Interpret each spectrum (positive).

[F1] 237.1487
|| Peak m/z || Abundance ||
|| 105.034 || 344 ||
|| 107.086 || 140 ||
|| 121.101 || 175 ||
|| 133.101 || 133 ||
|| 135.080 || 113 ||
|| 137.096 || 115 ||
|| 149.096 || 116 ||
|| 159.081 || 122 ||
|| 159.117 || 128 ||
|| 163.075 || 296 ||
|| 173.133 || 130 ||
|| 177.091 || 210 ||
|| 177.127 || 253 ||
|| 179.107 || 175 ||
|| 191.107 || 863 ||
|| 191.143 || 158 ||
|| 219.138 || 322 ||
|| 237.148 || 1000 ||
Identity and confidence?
Ion C14H21O3+, likely [M+H]+ of C14H20O3; structure open. This scan alone may not settle the call. Retention time: 467 s.
Assigned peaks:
237.148: C14H21O3+ (precursor)
219.138: C14H19O2+ loss of H2O
191.143: C13H19O+ loss of CH2O2
191.107: C12H15O2+ loss of C2H6O
179.107: C11H15O2+ loss of C3H6O
177.127: C12H17O+ loss of C2H4O2
177.091: C11H13O2+ loss of C3H8O
173.133: C13H17+ loss of CH2O2 + H2O
163.075: C10H11O2+ loss of C4H10O
159.117: C12H15+ loss of C2H6O3
159.081: C11H11O+ loss of C3H10O2
149.096: C10H13O+ loss of C4H8O2
137.096: C9H13O+
135.080: C9H11O+
133.101: C10H13+
121.101: C9H13+
107.086: C8H11+
105.034: C7H5O+

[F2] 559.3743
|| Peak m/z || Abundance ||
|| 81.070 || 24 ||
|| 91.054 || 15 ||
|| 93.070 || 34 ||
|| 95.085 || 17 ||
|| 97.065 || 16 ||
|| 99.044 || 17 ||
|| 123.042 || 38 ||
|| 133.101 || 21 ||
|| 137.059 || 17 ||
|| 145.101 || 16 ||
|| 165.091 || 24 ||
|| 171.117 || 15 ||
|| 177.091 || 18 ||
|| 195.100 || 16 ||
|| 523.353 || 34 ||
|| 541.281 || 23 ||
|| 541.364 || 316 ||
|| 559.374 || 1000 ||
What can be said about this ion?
Best ion formula, uncertain: C32H51N2O6+. Retention time: 481 s.
Assigned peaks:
559.374: C32H51N2O6+ (precursor)
541.364: C32H49N2O5+ loss of H2O
523.353: C32H47N2O4+ loss of 2 H2O
177.091: C11H13O2+
171.117: C13H15+
165.091: C10H13O2+
145.101: C11H13+
137.059: C8H9O2+
133.101: C10H13+
99.044: C5H7O2+
97.065: C6H9O+
95.085: C7H11+
93.070: C7H9+
91.054: C7H7+
81.070: C6H9+

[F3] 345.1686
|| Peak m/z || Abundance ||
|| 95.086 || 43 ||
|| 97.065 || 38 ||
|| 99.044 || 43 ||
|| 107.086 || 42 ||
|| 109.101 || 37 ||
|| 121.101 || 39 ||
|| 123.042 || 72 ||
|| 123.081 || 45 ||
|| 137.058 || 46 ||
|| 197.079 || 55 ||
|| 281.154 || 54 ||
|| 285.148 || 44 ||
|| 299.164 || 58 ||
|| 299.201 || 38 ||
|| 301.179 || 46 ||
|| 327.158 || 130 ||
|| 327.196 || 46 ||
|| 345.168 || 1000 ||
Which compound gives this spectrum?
Losses from the precursor: H2O to 327.158, CO2 to 301.179, CH2O2 to 299.164, CH2O2 + H2O to 281.154. Small ions: 121.101 C9H13+, 109.101 C8H13+, 107.086 C8H11+, 99.044 C5H7O2+, 97.065 C6H9O+, 95.086 C7H11+. No formula scored well. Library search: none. Retention time: 470 s.

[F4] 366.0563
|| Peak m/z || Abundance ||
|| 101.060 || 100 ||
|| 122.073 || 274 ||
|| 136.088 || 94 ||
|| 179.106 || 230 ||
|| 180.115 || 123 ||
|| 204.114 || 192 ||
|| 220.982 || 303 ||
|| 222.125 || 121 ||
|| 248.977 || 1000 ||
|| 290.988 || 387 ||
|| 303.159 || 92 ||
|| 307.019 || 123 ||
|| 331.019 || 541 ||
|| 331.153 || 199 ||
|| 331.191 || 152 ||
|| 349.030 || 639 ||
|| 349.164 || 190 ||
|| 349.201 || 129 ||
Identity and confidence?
Losses from the precursor: NH3 to 349.030, H2O + NH3 to 331.019. Candidate ion formulas, none certain: C17H17ClNO4S+, score 0.50. Assuming C17H17ClNO4S+: main product ions: 349.030 C17H14ClO4S+, 331.019 C17H12ClO3S+, 307.019 C15H12ClO3S+, 290.988 C14H8ClO3S+, 248.977 C12H6ClO2S+, 220.982 C11H6ClOS+, 179.106 C11H15O2+, 101.060 C5H9O2+. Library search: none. Retention time: 460 s.

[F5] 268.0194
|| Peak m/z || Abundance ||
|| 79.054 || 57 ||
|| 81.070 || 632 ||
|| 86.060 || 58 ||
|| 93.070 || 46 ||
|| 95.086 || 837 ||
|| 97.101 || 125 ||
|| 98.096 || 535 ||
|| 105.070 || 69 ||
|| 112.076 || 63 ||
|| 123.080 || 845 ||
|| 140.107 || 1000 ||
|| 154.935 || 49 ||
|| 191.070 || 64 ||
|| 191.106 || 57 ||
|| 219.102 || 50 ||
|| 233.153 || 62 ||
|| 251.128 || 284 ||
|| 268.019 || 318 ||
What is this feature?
No formula scored well. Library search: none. Retention time: 462 s.

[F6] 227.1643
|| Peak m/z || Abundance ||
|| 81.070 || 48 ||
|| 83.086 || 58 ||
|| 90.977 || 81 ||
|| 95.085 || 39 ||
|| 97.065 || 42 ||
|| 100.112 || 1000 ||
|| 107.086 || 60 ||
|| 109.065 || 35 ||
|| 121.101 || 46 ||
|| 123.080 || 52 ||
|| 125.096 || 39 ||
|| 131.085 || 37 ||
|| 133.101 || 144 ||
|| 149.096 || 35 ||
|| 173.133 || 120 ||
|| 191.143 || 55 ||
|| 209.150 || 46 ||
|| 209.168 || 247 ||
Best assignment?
Ion C13H23O3+, likely [M+H]+ of C13H22O3; structure open. Much of the strong signal is not assigned to this ion. Retention time: 492 s.

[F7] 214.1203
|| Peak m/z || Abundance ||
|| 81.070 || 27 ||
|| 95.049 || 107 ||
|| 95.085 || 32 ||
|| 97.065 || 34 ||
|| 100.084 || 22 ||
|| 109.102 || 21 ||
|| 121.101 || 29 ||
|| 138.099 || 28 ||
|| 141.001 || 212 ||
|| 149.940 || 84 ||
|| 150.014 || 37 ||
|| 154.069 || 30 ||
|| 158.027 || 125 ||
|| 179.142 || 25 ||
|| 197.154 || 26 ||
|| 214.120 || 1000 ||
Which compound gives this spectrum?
The ion is C12H17NNaO+. This ion alone may not settle the call. Retention time: 470 s.

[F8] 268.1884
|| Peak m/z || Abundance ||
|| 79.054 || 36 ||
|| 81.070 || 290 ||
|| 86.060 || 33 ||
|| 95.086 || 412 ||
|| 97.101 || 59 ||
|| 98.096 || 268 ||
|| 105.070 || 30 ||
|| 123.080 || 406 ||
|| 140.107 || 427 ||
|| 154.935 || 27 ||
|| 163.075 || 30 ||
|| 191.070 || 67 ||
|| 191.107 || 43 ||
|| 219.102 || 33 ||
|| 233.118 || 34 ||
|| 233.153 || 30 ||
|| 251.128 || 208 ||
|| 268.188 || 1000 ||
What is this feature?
Small ions: 98.096 C6H12N+, 97.101 C7H13+, 86.060 C4H8NO+. No formula scored well. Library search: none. Retention time: 461 s.

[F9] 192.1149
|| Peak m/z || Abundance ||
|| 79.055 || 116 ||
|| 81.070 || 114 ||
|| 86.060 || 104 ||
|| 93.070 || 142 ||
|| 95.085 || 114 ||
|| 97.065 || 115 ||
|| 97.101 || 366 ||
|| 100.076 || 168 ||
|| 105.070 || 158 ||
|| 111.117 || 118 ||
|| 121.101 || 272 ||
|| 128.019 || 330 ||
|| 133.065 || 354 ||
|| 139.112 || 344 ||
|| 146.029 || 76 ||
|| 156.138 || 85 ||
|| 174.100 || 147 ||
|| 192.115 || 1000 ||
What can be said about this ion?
Ion C9H19ClNO+, likely [M+H]+ of C9H18ClNO; structure open. Retention time: 460 s.
Assigned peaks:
192.115: C9H19ClNO+ (precursor)
156.138: C9H18NO+ loss of HCl
111.117: C8H15+ loss of CH4ClNO
100.076: C5H10NO+ loss of C4H9Cl
97.101: C7H13+ loss of C2H6ClNO
97.065: C6H9O+ loss of C3H10ClN
95.085: C7H11+ loss of C2H8ClNO
93.070: C7H9+ loss of C2H10ClNO
86.060: C4H8NO+
81.070: C6H9+
79.055: C6H7+
Candidates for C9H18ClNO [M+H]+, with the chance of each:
9-chlorononanamide, NC(=O)CCCCCCCCCl: 44%
other: 56%

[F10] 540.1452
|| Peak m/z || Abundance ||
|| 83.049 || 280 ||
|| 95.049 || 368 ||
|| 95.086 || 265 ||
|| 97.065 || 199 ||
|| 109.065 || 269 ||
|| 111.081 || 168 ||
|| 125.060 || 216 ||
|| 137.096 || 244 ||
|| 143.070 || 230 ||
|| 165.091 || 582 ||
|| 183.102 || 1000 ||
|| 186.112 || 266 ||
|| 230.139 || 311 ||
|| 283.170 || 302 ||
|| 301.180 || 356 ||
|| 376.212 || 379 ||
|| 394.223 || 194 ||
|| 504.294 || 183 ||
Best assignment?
Candidate ion formulas, none certain: C24H31NO9PS+, score 0.60. The first would be C24H30NO9PS as [M+H]+. Assuming C24H31NO9PS+: fragments: 376.212 C21H30NO5+, 301.180 C19H25O3+, 283.170 C19H23O2+, 230.139 C11H20NO4+, 186.112 C9H16NO3+, 183.102 C10H15O3+, 165.091 C10H13O2+, 143.070 C7H11O3+, 137.096 C9H13O+, 125.060 C7H9O2+, 111.081 C7H11O+, 109.065 C7H9O+, 97.065 C6H9O+, 95.086 C7H11+, 95.049 C6H7O+, 83.049 C5H7O+. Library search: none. Retention time: 463 s.

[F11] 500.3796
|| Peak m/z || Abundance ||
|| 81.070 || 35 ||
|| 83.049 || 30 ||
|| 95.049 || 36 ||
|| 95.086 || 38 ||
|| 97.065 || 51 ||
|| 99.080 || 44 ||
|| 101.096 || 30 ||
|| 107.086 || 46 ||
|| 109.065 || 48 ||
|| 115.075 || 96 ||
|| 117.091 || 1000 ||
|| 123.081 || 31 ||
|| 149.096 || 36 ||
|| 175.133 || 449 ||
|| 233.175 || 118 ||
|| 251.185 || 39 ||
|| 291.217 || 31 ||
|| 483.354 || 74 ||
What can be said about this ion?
Likely PPG (8), CC(O)COC(C)COC(C)COC(C)COC(C)COC(C)COC(C)COC(C)CO (C24H50O9, [M+NH4]+). Retention time: 465 s.
Assigned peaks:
483.354: C24H51O9+ loss of NH3
233.175: C12H25O4+
175.133: C9H19O3+
117.091: C6H13O2+
115.075: C6H11O2+
109.065: C7H9O+
107.086: C8H11+
99.080: C6H11O+
97.065: C6H9O+
Candidates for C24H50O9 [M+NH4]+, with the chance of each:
PPG (8), CC(O)COC(C)COC(C)COC(C)COC(C)COC(C)COC(C)COC(C)CO: 74%
OCCCOCCCOCCCOCCCOCCCOCCCOCCCOCCCO: 5%
CC(O)COC(C)COC(C)COC(C)COCC(C)OCC(C)OCC(C)OCC(C)O: 4%
other: 17%

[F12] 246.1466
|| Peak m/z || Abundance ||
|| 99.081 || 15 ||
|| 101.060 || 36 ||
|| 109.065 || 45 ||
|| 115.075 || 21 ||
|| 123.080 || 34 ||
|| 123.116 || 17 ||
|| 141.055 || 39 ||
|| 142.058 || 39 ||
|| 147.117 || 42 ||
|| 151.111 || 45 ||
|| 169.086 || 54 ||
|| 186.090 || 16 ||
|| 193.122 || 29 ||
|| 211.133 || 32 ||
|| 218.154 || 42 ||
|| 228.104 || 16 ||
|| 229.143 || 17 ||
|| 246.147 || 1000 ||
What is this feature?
Best ion formula, uncertain: C13H21NNaO2+. Retention time: 482 s.
Assigned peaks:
246.147: C13H21NNaO2+ (precursor)
193.122: C12H17O2+ loss of CH4NNa
151.111: C10H15O+ loss of C3H6NNaO
147.117: C11H15+ loss of C2H6NNaO2
123.116: C9H15+
115.075: C6H11O2+
109.065: C7H9O+
101.060: C5H9O2+
99.081: C6H11O+

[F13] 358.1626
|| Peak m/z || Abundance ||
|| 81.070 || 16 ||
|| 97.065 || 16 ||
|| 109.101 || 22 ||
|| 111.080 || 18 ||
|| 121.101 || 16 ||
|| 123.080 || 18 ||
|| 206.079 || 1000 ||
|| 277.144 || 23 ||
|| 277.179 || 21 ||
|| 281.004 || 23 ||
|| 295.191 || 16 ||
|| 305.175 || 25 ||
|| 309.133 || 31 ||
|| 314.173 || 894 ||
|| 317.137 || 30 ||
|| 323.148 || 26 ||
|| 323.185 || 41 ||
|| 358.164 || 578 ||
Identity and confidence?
Ion C18H25NNaO5+, likely [M+Na]+ of C18H25NO5; structure open. Retention time: 451 s.
Assigned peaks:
358.164: C18H25NNaO5+ (precursor)
314.173: C17H25NNaO3+ loss of CO2
206.079: C9H13NNaO3+

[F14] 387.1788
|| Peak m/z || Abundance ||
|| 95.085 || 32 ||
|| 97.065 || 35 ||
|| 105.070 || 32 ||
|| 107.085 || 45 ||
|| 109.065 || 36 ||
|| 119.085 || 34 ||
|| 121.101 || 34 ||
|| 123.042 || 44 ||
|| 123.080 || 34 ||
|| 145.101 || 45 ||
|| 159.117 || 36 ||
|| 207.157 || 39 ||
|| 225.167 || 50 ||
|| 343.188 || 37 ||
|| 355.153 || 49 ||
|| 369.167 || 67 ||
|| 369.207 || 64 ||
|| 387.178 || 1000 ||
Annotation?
Best ion formula, uncertain: C20H28NaO6+. Retention time: 468 s.
Assigned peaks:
387.178: C20H28NaO6+ (precursor)
369.167: C20H26NaO5+ loss of H2O
343.188: C19H28NaO4+ loss of CO2
159.117: C12H15+
145.101: C11H13+
123.042: C5H8NaO2+
121.101: C9H13+
119.085: C9H11+
109.065: C7H9O+
107.085: C8H11+
105.070: C8H9+
97.065: C6H9O+
95.085: C7H11+

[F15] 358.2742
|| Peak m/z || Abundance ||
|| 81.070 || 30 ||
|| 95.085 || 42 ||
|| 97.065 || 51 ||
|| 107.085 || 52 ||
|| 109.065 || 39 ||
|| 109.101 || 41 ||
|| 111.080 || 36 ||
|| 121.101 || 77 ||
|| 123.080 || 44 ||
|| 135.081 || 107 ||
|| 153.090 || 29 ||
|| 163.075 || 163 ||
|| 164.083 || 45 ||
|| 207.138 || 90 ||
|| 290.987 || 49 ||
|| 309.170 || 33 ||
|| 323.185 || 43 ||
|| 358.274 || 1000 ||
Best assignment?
Candidate ion formulas, none certain: C23H36NO2+, score 0.73. The first would be C23H35NO2 as [M+H]+. Assuming C23H36NO2+: fragments: 207.138 C13H19O2+, 163.075 C10H11O2+, 153.090 C9H13O2+, 135.081 C9H11O+, 121.101 C9H13+, 111.080 C7H11O+, 109.101 C8H13+, 109.065 C7H9O+, 107.085 C8H11+, 97.065 C6H9O+, 95.085 C7H11+, 81.070 C6H9+. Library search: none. Retention time: 491 s.

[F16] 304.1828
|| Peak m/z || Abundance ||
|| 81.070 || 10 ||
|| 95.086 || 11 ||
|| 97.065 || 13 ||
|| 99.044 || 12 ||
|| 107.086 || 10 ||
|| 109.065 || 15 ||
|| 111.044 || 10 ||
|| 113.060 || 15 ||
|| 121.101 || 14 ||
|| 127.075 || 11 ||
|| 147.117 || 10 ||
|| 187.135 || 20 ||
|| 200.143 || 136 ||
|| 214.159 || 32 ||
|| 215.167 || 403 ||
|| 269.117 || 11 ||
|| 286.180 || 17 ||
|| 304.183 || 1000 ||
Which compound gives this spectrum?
Candidate ion formulas, none certain: C19H27ClN+, score 0.16. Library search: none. Retention time: 489 s.

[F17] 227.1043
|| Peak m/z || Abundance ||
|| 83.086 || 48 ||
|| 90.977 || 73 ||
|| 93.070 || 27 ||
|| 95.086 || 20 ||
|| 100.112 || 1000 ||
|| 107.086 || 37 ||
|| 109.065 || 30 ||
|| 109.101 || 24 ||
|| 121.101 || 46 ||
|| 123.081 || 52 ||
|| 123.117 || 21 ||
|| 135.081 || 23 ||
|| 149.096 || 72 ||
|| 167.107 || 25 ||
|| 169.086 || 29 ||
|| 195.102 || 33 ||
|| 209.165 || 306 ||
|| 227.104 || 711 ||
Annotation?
The ion is C13H16NaO2+. This ion alone may not settle the call. Much of the strong signal is not assigned to this ion. Retention time: 472 s.

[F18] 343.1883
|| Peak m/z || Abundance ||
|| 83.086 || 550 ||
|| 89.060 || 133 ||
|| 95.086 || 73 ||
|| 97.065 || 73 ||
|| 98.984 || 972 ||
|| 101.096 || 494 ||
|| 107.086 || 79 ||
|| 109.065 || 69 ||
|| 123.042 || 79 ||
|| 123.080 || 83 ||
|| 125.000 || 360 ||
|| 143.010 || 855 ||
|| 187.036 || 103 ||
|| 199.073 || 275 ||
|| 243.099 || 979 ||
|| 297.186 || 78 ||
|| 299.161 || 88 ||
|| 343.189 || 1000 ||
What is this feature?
[M+H]+ of C14H31O7P; best candidate, uncertain: bis(2-butoxyethyl) 2-hydroxyethyl phosphate, CCCCOCCOP(=O)(OCCO)OCCOCCCC. Likely class: Organic phosphoric acids and derivatives. Retention time: 492 s.
Assigned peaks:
343.189: C14H32O7P+ (precursor)
243.099: C8H20O6P+
199.073: C6H16O5P+
187.036: C4H12O6P+
143.010: C2H8O5P+
125.000: C2H6O4P+
109.065: C7H9O+
107.086: C8H11+
101.096: C6H13O+
98.984: H4O4P+
97.065: C6H9O+
95.086: C7H11+
89.060: C4H9O2+
83.086: C6H11+
Candidates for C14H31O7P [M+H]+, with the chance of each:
bis(2-butoxyethyl) 2-hydroxyethyl phosphate, CCCCOCCOP(=O)(OCCO)OCCOCCCC: 60%
CCCCOCCOCCOP(=O)(O)OCCOCCCC (in silico): 5%
other: 35%

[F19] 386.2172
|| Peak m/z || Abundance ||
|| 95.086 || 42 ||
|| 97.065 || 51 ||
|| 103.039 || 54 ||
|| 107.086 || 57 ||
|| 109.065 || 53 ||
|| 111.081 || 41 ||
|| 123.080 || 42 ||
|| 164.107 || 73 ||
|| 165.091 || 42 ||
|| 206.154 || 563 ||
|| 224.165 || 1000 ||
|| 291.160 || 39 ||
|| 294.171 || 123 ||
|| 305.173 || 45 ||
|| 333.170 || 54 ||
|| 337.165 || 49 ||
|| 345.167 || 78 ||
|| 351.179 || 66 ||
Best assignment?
Ion C19H32NO7+, likely [M+H]+ of C19H31NO7; structure open. Retention time: 470 s.
Assigned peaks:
337.165: C18H25O6+ loss of CH7NO
333.170: C19H25O5+ loss of 2 H2O + NH3
294.171: C16H24NO4+ loss of C3H8O3
224.165: C13H22NO2+
206.154: C13H20NO+
165.091: C10H13O2+
164.107: C10H14NO+
111.081: C7H11O+
109.065: C7H9O+
107.086: C8H11+
103.039: C4H7O3+
97.065: C6H9O+
95.086: C7H11+

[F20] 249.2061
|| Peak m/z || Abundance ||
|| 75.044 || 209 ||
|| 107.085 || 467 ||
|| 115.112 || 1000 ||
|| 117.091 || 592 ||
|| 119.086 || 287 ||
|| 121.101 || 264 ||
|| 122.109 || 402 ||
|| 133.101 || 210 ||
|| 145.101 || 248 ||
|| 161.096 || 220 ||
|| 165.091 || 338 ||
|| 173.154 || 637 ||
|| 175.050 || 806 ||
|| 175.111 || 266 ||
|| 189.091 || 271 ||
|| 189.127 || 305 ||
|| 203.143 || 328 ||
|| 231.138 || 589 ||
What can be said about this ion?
Ion C13H29O4+, likely [M+H]+ of C13H28O4; structure open. Retention time: 485 s.

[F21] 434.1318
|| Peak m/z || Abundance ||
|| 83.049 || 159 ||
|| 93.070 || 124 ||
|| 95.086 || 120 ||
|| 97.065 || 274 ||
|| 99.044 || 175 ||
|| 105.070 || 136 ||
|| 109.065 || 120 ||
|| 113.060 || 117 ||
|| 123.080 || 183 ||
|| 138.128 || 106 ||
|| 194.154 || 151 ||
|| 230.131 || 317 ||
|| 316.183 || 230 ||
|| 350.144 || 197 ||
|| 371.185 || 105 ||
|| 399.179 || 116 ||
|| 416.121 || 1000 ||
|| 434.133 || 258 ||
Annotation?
Losses from the precursor: H2O to 416.121. Small ions: 138.128 C9H16N+, 113.060 C6H9O2+, 109.065 C7H9O+, 105.070 C8H9+, 99.044 C5H7O2+, 97.065 C6H9O+, 95.086 C7H11+, 93.070 C7H9+, 83.049 C5H7O+. Candidate ion formulas, none certain: C16H25N3O9P+, score 0.34; C23H26NNaO2PS+, score 0.29. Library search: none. Retention time: 488 s.

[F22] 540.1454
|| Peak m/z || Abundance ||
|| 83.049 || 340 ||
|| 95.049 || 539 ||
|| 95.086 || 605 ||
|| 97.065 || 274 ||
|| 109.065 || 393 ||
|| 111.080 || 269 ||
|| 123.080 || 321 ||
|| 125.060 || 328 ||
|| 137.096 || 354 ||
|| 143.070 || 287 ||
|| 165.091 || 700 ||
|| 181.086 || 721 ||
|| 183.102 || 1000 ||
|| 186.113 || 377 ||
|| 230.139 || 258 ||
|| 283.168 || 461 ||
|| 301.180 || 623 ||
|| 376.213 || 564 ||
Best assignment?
Small ions: 165.091 C10H13O2+, 143.070 C7H11O3+, 137.096 C9H13O+, 125.060 C7H9O2+, 111.080 C7H11O+, 109.065 C7H9O+, 97.065 C6H9O+, 95.086 C7H11+, 95.049 C6H7O+, 83.049 C5H7O+. Candidate ion formulas, none certain: C24H31NO9PS+, score 0.45. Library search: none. Retention time: 486 s.

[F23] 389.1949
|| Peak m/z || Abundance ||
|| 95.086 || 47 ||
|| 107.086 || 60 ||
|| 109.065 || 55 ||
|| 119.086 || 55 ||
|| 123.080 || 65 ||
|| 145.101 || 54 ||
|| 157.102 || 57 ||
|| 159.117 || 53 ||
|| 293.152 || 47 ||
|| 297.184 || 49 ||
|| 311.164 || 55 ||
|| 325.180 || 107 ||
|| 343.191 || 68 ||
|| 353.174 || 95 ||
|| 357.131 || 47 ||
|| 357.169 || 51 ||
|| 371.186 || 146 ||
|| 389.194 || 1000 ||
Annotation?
The ion is C22H29O6+. This scan alone may not settle the call. Retention time: 457 s.
Assigned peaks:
389.194: C22H29O6+ (precursor)
371.186: C22H27O5+ loss of H2O
353.174: C22H25O4+ loss of 2 H2O
343.191: C21H27O4+ loss of CH2O2
325.180: C21H25O3+ loss of CH2O2 + H2O
311.164: C20H23O3+ loss of C2H6O3
297.184: C20H25O2+ loss of C2H4O4
159.117: C12H15+
157.102: C12H13+
145.101: C11H13+
119.086: C9H11+
109.065: C7H9O+
107.086: C8H11+
95.086: C7H11+
Candidates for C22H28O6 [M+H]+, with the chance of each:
Quassin, COC1=CC(C)C2CC3OC(=O)CC4C(C)=C(OC)C(=O)C(C2(C)C1=O)C34C: 30%
COC1=CC(C)C2CC3OC(=O)C=C4C(C)C5OCOC5C(C43C)C2(C)C1=O: 10%
other: 60%

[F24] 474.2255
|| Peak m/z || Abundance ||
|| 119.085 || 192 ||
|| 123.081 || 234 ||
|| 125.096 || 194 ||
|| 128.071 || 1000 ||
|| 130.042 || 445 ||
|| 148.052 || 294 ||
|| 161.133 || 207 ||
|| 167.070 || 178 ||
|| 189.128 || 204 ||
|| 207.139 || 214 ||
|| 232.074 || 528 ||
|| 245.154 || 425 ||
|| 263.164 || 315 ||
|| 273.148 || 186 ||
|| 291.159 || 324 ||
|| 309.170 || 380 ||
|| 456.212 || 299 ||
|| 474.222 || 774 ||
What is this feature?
Small ions: 167.070 C9H11O3+, 161.133 C12H17+, 128.071 C6H10NO2+, 125.096 C8H13O+, 119.085 C9H11+. Candidate ion formulas, none certain: C27H33NNaO5+, score 0.10. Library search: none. Retention time: 477 s.

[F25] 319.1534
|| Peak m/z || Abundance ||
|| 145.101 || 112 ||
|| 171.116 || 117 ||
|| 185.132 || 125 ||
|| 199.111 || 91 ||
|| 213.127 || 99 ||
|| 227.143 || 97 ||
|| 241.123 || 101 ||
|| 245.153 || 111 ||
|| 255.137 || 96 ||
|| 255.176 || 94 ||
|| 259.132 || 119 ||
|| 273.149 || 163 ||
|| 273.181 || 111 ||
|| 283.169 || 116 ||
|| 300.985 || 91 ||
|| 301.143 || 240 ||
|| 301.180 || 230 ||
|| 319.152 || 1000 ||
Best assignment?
Losses from the precursor: H2O to 301.143, CH2O2 to 273.149, C2H4O2 to 259.132, C2H2O3 to 245.153. Small ions: 171.116 C13H15+, 145.101 C11H13+. No formula scored well. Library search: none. Retention time: 458 s.

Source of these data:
Source given for the study: environmental samples
Mass spectrometer: Q Exactive
This injection: setting: dark incubation experiment; extract: PPL solid-phase extraction, methanol eluate; time: initial; material: seawater dissolved organic matter extract
Study: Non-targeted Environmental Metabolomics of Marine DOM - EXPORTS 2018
